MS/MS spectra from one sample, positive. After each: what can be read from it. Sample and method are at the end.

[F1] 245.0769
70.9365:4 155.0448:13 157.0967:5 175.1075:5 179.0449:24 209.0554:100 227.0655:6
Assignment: Tentatively Pseudouridine, O=c1[nH]cc(C2OC(CO)C(O)C2O)c(=O)[nH]1 or a related isomer (C9H12N2O6, [M+H]+). (p = 0.52). RT 1.3 min.
Ranked candidates for C9H12N2O6 [M+H]+: Pseudouridine, O=c1[nH]cc(C2OC(CO)C(O)C2O)c(=O)[nH]1, p=0.38; 5-(3,4,5-trihydroxyoxan-2-yl)-1H-pyrimidine-2,4-dione, O=c1[nH]cc(C2OCC(O)C(O)C2O)c(=O)[nH]1, p=0.03; other, p=0.59
Fragment ions: m/z 155.0448 C6H7N2O3+ (C3H6O3 lost); m/z 157.0967 C7H13N2O2+ (C2O4 lost); m/z 179.0449 C8H7N2O3+ (CH6O3 lost); m/z 209.0554 C9H9N2O4+ (2 H2O lost); m/z 227.0655 C9H11N2O5+ (H2O lost)

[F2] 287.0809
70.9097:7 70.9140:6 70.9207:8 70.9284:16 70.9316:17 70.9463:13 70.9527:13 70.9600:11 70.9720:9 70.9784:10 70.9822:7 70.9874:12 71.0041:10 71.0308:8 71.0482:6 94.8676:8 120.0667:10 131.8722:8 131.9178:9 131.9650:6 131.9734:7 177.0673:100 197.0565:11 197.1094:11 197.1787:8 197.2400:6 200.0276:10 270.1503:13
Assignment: Ion formula probably C9H21O6P2+. A better scan would help confirm this. RT 1.2 min.

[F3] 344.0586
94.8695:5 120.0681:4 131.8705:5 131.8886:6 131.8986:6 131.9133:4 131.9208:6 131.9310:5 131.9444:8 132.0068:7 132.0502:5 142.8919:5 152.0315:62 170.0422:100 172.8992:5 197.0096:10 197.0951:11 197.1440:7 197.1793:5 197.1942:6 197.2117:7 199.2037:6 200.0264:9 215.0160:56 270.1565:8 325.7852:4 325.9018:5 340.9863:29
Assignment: Ion formula probably C11H15NNaO10+. Likely class: Carboxylic acids and derivatives. (p = 0.86). RT 1.1 min.
Fragment ions: m/z 152.0315 C5H7NNaO3+; m/z 170.0422 C5H9NNaO4+; m/z 215.0160 C6H8NaO7+

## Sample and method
Source: Homo sapiens
Mass spectrometer: LTQ Orbitrap
This injection: treatment: bilberry (Vaccinium myrtillus) supplement; material: urine; time: 60 min; method: positive ionization, DDA, LTQ Orbitrap
Project: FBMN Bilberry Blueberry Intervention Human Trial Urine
